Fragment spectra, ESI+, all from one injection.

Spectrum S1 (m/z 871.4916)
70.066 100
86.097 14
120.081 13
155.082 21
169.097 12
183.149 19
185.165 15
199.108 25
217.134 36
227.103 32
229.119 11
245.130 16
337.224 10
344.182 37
Tentative composition C43H67N8O11+. Eluted at 361 s.
Peak formulas, by exact mass: 70.066 C4H8N+; 86.097 C5H12N+; 120.081 C8H10N+; 155.082 C7H11N2O2+; 169.097 C8H13N2O2+; 183.149 C10H19N2O+; 185.165 C10H21N2O+; 199.108 C9H15N2O3+; 217.134 C13H17N2O+; 227.103 C10H15N2O4+; 229.119 C10H17N2O4+; 344.182 C15H26N3O6+

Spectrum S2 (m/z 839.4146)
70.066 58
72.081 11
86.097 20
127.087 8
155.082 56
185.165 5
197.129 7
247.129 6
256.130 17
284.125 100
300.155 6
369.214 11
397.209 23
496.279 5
Low-mass fragments fit 155.082 C7H11N2O2+, 127.087 C6H11N2O+, 86.097 C5H12N+, 72.081 C4H10N+, 70.066 C4H8N+. Commonly read as 86.097 (leucine or isoleucine immonium), 70.066 (proline immonium), though other structures fit. Formula: undetermined. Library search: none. Eluted at 347 s.

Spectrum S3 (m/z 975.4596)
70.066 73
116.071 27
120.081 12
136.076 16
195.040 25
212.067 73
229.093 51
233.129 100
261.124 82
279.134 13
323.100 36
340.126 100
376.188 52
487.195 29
Ion C47H63N10O13+, likely [M+H]+ of C47H62N10O13; structure open. Eluted at 392 s.
Peak formulas, by exact mass: 70.066 C4H8N+; 116.071 C5H10NO2+; 120.081 C8H10N+; 136.076 C8H10NO+; 195.040 C8H7N2O4+; 212.067 C8H10N3O4+; 229.093 C8H13N4O4+; 233.129 C13H17N2O2+; 261.124 C14H17N2O3+; 279.134 C14H19N2O4+; 340.126 C13H18N5O6+

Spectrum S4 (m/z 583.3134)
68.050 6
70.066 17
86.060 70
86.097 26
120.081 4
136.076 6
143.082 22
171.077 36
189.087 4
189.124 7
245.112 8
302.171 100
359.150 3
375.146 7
Low-mass fragments fit 171.077 C7H11N2O3+, 143.082 C6H11N2O2+, 136.076 C8H10NO+, 86.097 C5H12N+, 86.060 C4H8NO+, 70.066 C4H8N+, 68.050 C4H6N+. Commonly read as 86.097 (leucine or isoleucine immonium), 70.066 (proline immonium), though other structures fit. Candidate ion formulas, none certain: C31H43N4O7+ (score 0.20, explains 93%). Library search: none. Eluted at 353 s.

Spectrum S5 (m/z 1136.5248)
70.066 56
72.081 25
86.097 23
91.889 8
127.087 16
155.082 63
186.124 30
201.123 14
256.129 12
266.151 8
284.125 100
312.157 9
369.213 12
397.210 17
Low-mass fragments fit 155.082 C7H11N2O2+, 127.087 C6H11N2O+, 86.097 C5H12N+, 72.081 C4H10N+, 70.066 C4H8N+. Commonly read as 86.097 (leucine or isoleucine immonium), 70.066 (proline immonium), though other structures fit. Formula: undetermined. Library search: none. Eluted at 345 s.

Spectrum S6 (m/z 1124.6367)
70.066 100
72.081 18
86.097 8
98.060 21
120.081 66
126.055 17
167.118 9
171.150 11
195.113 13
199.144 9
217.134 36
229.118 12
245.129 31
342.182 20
Low-mass fragments fit 171.150 C9H19N2O+, 167.118 C9H15N2O+, 126.055 C6H8NO2+, 120.081 C8H10N+, 98.060 C5H8NO+, 86.097 C5H12N+, 72.081 C4H10N+, 70.066 C4H8N+. Commonly read as 120.081 (phenylalanine immonium), 70.066 (proline immonium), though other structures fit. Formula: undetermined. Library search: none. Eluted at 378 s.

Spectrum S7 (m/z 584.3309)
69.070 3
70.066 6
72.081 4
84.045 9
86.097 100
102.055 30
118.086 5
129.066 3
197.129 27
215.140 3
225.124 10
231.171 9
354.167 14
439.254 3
Ion C27H46N5O9+, likely [M+H]+ of C27H45N5O9; structure open. Eluted at 392 s.
Ranked candidates for C27H45N5O9 [M+H]+: CCC(C)C(NC(=O)C1CCC(=O)N1)C(=O)NC(CCC(=O)O)C(=O)NC(C(=O)NC(C(=O)O)C(C)C)C(C)CC (in silico): 0.15; other: 0.85
Peak formulas, by exact mass: 70.066 C4H8N+; 84.045 C4H6NO+; 86.097 C5H12N+; 102.055 C4H8NO2+; 118.086 C5H12NO2+; 197.129 C10H17N2O2+; 225.124 C11H17N2O3+; 231.171 C11H23N2O3+; 354.167 C16H24N3O6+

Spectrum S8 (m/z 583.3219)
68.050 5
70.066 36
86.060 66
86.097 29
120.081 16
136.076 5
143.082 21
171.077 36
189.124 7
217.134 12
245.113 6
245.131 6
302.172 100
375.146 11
Low-mass fragments fit 171.077 C7H11N2O3+, 143.082 C6H11N2O2+, 136.076 C8H10NO+, 120.081 C8H10N+, 86.097 C5H12N+, 86.060 C4H8NO+, 70.066 C4H8N+, 68.050 C4H6N+. Commonly read as 120.081 (phenylalanine immonium), 86.097 (leucine or isoleucine immonium), 70.066 (proline immonium), though other structures fit. Formula: undetermined. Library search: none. Eluted at 352 s.

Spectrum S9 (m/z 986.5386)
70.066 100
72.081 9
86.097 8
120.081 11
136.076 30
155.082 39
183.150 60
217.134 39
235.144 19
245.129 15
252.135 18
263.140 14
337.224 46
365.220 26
Tentatively CCC(C)C(NC(=O)C1CCCN1C(=O)CNC(=O)C1CCCN1C(=O)C(Cc1ccccc1)NC(=O)C1CCCN1C(=O)C(Cc1ccc(O)cc1)NC(=O)C(N)C(C)C)C(=O)N1CCCC1C(=O)O or a related isomer (C51H71N9O11, [M+H]+). Eluted at 384 s.
Ranked candidates for C51H71N9O11 [M+H]+: CCC(C)C(NC(=O)C1CCCN1C(=O)CNC(=O)C1CCCN1C(=O)C(Cc1ccccc1)NC(=O)C1CCCN1C(=O)C(Cc1ccc(O)cc1)NC(=O)C(N)C(C)C)C(=O)N1CCCC1C(=O)O: 0.35; other: 0.65
Peak formulas, by exact mass: 70.066 C4H8N+; 72.081 C4H10N+; 86.097 C5H12N+; 120.081 C8H10N+; 136.076 C8H10NO+; 155.082 C7H11N2O2+; 183.150 C10H19N2O+; 217.134 C13H17N2O+; 235.144 C13H19N2O2+; 245.129 C14H17N2O2+; 252.135 C12H18N3O3+

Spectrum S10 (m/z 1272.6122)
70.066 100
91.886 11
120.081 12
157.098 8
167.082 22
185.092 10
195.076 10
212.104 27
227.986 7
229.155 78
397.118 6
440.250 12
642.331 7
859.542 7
Low-mass fragments fit 167.082 C8H11N2O2+, 157.098 C7H13N2O2+, 120.081 C8H10N+, 70.066 C4H8N+. Commonly read as 70.066 (proline immonium), though other structures fit. Formula: undetermined. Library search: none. Eluted at 372 s.

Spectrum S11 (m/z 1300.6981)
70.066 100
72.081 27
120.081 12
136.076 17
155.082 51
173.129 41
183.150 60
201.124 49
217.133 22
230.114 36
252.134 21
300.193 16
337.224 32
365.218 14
Tentative composition C64H94N13O16+. Eluted at 388 s.
Peak formulas, by exact mass: 70.066 C4H8N+; 72.081 C4H10N+; 120.081 C8H10N+; 136.076 C8H10NO+; 155.082 C7H11N2O2+; 173.129 C8H17N2O2+; 183.150 C10H19N2O+; 201.124 C9H17N2O3+; 217.133 C13H17N2O+; 252.134 C12H18N3O3+

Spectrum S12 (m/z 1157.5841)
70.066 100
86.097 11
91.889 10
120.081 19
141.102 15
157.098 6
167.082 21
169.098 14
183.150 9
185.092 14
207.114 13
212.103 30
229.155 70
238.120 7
Tentative composition C53H81N12O17+. Eluted at 356 s.
Peak formulas, by exact mass: 70.066 C4H8N+; 86.097 C5H12N+; 120.081 C8H10N+; 141.102 C7H13N2O+; 157.098 C7H13N2O2+; 167.082 C8H11N2O2+; 169.098 C8H13N2O2+; 183.150 C10H19N2O+; 185.092 C8H13N2O3+; 207.114 C11H15N2O2+; 212.103 C9H14N3O3+; 229.155 C11H21N2O3+; 238.120 C11H16N3O3+

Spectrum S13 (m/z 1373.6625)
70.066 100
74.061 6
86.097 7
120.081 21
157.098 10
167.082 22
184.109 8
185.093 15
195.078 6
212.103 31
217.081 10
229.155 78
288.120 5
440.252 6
Low-mass fragments fit 167.082 C8H11N2O2+, 157.098 C7H13N2O2+, 120.081 C8H10N+, 86.097 C5H12N+, 74.061 C3H8NO+, 70.066 C4H8N+. Commonly read as 120.081 (phenylalanine immonium), 70.066 (proline immonium), though other structures fit. Formula: undetermined. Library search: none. Eluted at 366 s.

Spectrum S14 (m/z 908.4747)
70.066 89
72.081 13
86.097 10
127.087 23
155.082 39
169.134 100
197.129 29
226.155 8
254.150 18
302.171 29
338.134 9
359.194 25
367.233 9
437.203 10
Low-mass fragments fit 169.134 C9H17N2O+, 155.082 C7H11N2O2+, 127.087 C6H11N2O+, 86.097 C5H12N+, 72.081 C4H10N+, 70.066 C4H8N+. Commonly read as 70.066 (proline immonium), though other structures fit. Formula: undetermined. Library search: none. Eluted at 340 s.

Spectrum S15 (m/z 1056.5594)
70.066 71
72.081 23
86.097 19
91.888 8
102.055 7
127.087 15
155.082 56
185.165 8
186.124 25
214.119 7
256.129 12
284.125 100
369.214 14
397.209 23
Tentative composition C46H78N11O17+. Eluted at 340 s.
Peak formulas, by exact mass: 70.066 C4H8N+; 72.081 C4H10N+; 86.097 C5H12N+; 102.055 C4H8NO2+; 127.087 C6H11N2O+; 155.082 C7H11N2O2+; 185.165 C10H21N2O+; 186.124 C8H16N3O2+; 214.119 C9H16N3O3+; 256.129 C11H18N3O4+; 284.125 C12H18N3O5+; 369.214 C17H29N4O5+

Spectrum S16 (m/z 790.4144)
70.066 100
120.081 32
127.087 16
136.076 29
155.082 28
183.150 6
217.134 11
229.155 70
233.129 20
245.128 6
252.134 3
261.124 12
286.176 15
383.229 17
Tentatively CCC(C)C(NC(=O)C1CCCN1C(=O)CNC(=O)C1CCCN1C(=O)C(Cc1ccccc1)NC(=O)C1CCCN1C(=O)C(N)Cc1ccc(O)cc1)C(=O)O or a related isomer (C41H55N7O9, [M+H]+). Eluted at 358 s.
Ranked candidates for C41H55N7O9 [M+H]+: CCC(C)C(NC(=O)C1CCCN1C(=O)CNC(=O)C1CCCN1C(=O)C(Cc1ccccc1)NC(=O)C1CCCN1C(=O)C(N)Cc1ccc(O)cc1)C(=O)O: 0.70; CC(C)CC(NC(=O)C1CCCN1C(=O)CNC(=O)C1CCCN1C(=O)C(Cc1ccccc1)NC(=O)C1CCCN1C(=O)C(N)Cc1ccc(O)cc1)C(=O)O (in silico): 0.03; other: 0.27
Peak formulas, by exact mass: 70.066 C4H8N+; 120.081 C8H10N+; 127.087 C6H11N2O+; 136.076 C8H10NO+; 155.082 C7H11N2O2+; 183.150 C10H19N2O+; 217.134 C13H17N2O+; 229.155 C11H21N2O3+; 233.129 C13H17N2O2+; 245.128 C14H17N2O2+; 261.124 C14H17N2O3+; 286.176 C13H24N3O4+

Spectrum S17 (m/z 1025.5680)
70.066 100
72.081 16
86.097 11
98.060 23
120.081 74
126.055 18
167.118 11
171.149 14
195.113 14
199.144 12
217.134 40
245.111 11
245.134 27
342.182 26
Tentative composition C50H77N10O13+. Eluted at 348 s.
Peak formulas, by exact mass: 70.066 C4H8N+; 72.081 C4H10N+; 86.097 C5H12N+; 98.060 C5H8NO+; 120.081 C8H10N+; 126.055 C6H8NO2+; 167.118 C9H15N2O+; 171.149 C9H19N2O+; 195.113 C10H15N2O2+; 199.144 C10H19N2O2+; 217.134 C13H17N2O+; 245.134 C19H17+; 342.182 C19H24N3O3+

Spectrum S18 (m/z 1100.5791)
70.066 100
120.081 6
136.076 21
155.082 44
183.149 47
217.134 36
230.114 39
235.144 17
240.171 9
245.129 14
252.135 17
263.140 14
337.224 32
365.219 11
Tentatively CCC(C)C(NC(=O)C1CCCN1C(=O)CNC(=O)C1CCCN1C(=O)C(Cc1ccccc1)NC(=O)C1CCCN1C(=O)C(Cc1ccc(O)cc1)NC(=O)C(N)C(C)C)C(=O)N1CCCC1C(=O)NC(CC(N)=O)C(=O)O or a related isomer (C55H77N11O13, [M+H]+). Eluted at 361 s.
Ranked candidates for C55H77N11O13 [M+H]+: CCC(C)C(NC(=O)C1CCCN1C(=O)CNC(=O)C1CCCN1C(=O)C(Cc1ccccc1)NC(=O)C1CCCN1C(=O)C(Cc1ccc(O)cc1)NC(=O)C(N)C(C)C)C(=O)N1CCCC1C(=O)NC(CC(N)=O)C(=O)O: 0.56; other: 0.44
Peak formulas, by exact mass: 70.066 C4H8N+; 120.081 C8H10N+; 136.076 C8H10NO+; 155.082 C7H11N2O2+; 183.149 C10H19N2O+; 217.134 C13H17N2O+; 230.114 C9H16N3O4+; 235.144 C13H19N2O2+; 240.171 C12H22N3O2+; 245.129 C14H17N2O2+; 252.135 C12H18N3O3+; 263.140 C14H19N2O3+; 337.224 C17H29N4O3+

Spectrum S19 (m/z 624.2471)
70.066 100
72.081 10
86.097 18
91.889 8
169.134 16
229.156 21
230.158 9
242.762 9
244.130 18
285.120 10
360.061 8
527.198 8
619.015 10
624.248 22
Ion C29H39N5NaO7S+, likely [M+Na]+ of C29H39N5O7S; structure open. This scan alone may not settle the call. Eluted at 396 s.
Ranked candidates for C29H39N5O7S [M+Na]+: CSCCC(NC(=O)C1CCC(=O)N1)C(=O)N1CCCC1C(=O)NC(Cc1ccccc1)C(=O)N1CCCC1C(=O)O (in silico): 0.15; other: 0.85
Peak formulas, by exact mass: 70.066 C4H8N+; 72.081 C4H10N+; 86.097 C5H12N+; 169.134 C9H17N2O+; 229.156 C14H22NaO+; 244.130 C10H18N3O4+; 285.120 C11H17N4O5+; 624.248 C29H39N5NaO7S+ precursor

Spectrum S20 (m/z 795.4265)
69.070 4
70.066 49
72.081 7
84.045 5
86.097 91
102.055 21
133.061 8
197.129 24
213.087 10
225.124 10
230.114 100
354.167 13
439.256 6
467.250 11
Ion C36H59N8O12+, likely [M+H]+ of C36H58N8O12; structure open. Eluted at 366 s.
Peak formulas, by exact mass: 69.070 C5H9+; 70.066 C4H8N+; 72.081 C4H10N+; 84.045 C4H6NO+; 86.097 C5H12N+; 102.055 C4H8NO2+; 133.061 C4H9N2O3+; 197.129 C10H17N2O2+; 213.087 C9H13N2O4+; 225.124 C11H17N2O3+; 230.114 C9H16N3O4+

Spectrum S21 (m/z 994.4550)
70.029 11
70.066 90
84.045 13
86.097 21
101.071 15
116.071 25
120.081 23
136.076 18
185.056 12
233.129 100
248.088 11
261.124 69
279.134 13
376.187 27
Low-mass fragments fit 136.076 C8H10NO+, 120.081 C8H10N+, 116.071 C5H10NO2+, 101.071 C4H9N2O+, 86.097 C5H12N+, 84.045 C4H6NO+, 70.066 C4H8N+, 70.029 C3H4NO+. Commonly read as 136.076 (tyrosine immonium), 120.081 (phenylalanine immonium), 86.097 (leucine or isoleucine immonium), though other structures fit. Formula: undetermined. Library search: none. Eluted at 376 s.

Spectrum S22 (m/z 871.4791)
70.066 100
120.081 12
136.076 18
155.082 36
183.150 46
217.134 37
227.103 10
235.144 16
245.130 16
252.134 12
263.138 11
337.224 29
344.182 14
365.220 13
Low-mass fragments fit 155.082 C7H11N2O2+, 136.076 C8H10NO+, 120.081 C8H10N+, 70.066 C4H8N+. Commonly read as 136.076 (tyrosine immonium), 70.066 (proline immonium), though other structures fit. Formula: undetermined. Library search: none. Eluted at 359 s.

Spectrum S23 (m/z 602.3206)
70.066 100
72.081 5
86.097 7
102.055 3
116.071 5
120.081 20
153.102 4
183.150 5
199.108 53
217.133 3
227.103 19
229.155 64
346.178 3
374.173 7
Low-mass fragments fit 120.081 C8H10N+, 86.097 C5H12N+, 70.066 C4H8N+. Commonly read as 120.081 (phenylalanine immonium), 70.066 (proline immonium), though other structures fit. Formula: undetermined. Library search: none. Eluted at 373 s.

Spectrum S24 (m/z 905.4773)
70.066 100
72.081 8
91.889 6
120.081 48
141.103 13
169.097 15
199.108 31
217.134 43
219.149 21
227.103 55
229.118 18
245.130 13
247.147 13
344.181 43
Likely CC(NC(=O)C(NC(=O)C(N)Cc1ccccc1)C(C)C)C(=O)N1CCCC1C(=O)NC(Cc1ccccc1)C(=O)N1CCCC1C(=O)NC(CCC(=O)O)C(=O)NC(C(=O)O)C(C)C or a close isomer (C46H64N8O11, [M+H]+). Eluted at 376 s.
Ranked candidates for C46H64N8O11 [M+H]+: CC(NC(=O)C(NC(=O)C(N)Cc1ccccc1)C(C)C)C(=O)N1CCCC1C(=O)NC(Cc1ccccc1)C(=O)N1CCCC1C(=O)NC(CCC(=O)O)C(=O)NC(C(=O)O)C(C)C: 0.74; other: 0.26
Peak formulas, by exact mass: 70.066 C4H8N+; 72.081 C4H10N+; 120.081 C8H10N+; 141.103 C7H13N2O+; 169.097 C8H13N2O2+; 199.108 C9H15N2O3+; 217.134 C13H17N2O+; 219.149 C13H19N2O+; 227.103 C10H15N2O4+; 229.118 C10H17N2O4+; 245.130 C14H17N2O2+; 344.181 C15H26N3O6+

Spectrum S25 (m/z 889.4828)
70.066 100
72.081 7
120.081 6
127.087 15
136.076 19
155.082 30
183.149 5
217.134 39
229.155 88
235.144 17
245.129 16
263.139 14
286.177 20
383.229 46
Tentatively CCC(C)C(NC(=O)C1CCCN1C(=O)CNC(=O)C1CCCN1C(=O)C(Cc1ccccc1)NC(=O)C1CCCN1C(=O)C(Cc1ccc(O)cc1)NC(=O)C(N)C(C)C)C(=O)O or a related isomer (C46H64N8O10, [M+H]+). Class: Carboxylic acids and derivatives. Eluted at 381 s.
Ranked candidates for C46H64N8O10 [M+H]+: CCC(C)C(NC(=O)C1CCCN1C(=O)CNC(=O)C1CCCN1C(=O)C(Cc1ccccc1)NC(=O)C1CCCN1C(=O)C(Cc1ccc(O)cc1)NC(=O)C(N)C(C)C)C(=O)O: 0.23; CCC(C)C(NC(=O)C1CCCN1C(=O)CNC(=O)C1CCCN1C(=O)C(Cc1ccccc1)NC(=O)C1CCCN1C(=O)C(NC(=O)C(N)Cc1ccc(O)cc1)C(C)C)C(=O)O (in silico): 0.03; other: 0.74
Peak formulas, by exact mass: 70.066 C4H8N+; 72.081 C4H10N+; 120.081 C8H10N+; 127.087 C6H11N2O+; 136.076 C8H10NO+; 155.082 C7H11N2O2+; 183.149 C10H19N2O+; 217.134 C13H17N2O+; 229.155 C11H21N2O3+; 235.144 C13H19N2O2+; 245.129 C14H17N2O2+; 263.139 C14H19N2O3+; 286.177 C13H24N3O4+

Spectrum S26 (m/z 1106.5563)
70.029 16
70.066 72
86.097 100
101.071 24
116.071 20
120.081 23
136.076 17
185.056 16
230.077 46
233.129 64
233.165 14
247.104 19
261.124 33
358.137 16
Ion C53H76N11O15+, likely [M+H]+ of C53H75N11O15; structure open. Eluted at 361 s.
Peak formulas, by exact mass: 70.029 C3H4NO+; 70.066 C4H8N+; 86.097 C5H12N+; 101.071 C4H9N2O+; 116.071 C5H10NO2+; 120.081 C8H10N+; 136.076 C8H10NO+; 185.056 C7H9N2O4+; 230.077 C8H12N3O5+; 233.129 C13H17N2O2+; 233.165 C14H21N2O+; 247.104 C8H15N4O5+; 261.124 C14H17N2O3+

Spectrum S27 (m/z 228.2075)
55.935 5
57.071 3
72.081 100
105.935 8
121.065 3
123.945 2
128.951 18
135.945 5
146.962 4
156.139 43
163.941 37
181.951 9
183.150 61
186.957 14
Tentative composition C12H26N3O+. This scan alone may not settle the call. Eluted at 353 s.
Peak formulas, by exact mass: 72.081 C4H10N+; 156.139 C9H18NO+ (loss of C3H8N2); 183.150 C10H19N2O+ (loss of C2H7N)

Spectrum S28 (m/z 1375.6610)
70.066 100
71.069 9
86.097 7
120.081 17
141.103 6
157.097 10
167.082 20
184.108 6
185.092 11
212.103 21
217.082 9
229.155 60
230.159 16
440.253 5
Low-mass fragments fit 167.082 C8H11N2O2+, 157.097 C7H13N2O2+, 141.103 C7H13N2O+, 120.081 C8H10N+, 86.097 C5H12N+, 70.066 C4H8N+. Commonly read as 120.081 (phenylalanine immonium), 70.066 (proline immonium), though other structures fit. Formula: undetermined. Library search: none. Eluted at 364 s.

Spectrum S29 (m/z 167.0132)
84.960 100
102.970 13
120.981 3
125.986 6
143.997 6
Reads as inorganic or metal-containing ion. Eluted at 385 s.

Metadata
Organism or sample type: Sutterella wadsworthensis
Mass spectrometer: Q Exactive
Preparation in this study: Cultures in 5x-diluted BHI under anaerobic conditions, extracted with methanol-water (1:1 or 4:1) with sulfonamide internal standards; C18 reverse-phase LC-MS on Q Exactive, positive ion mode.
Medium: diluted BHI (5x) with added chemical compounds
Extract: methanol-water (1:1)
Method: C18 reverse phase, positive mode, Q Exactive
Setting: anaerobic culture
Time: 120 h
Title: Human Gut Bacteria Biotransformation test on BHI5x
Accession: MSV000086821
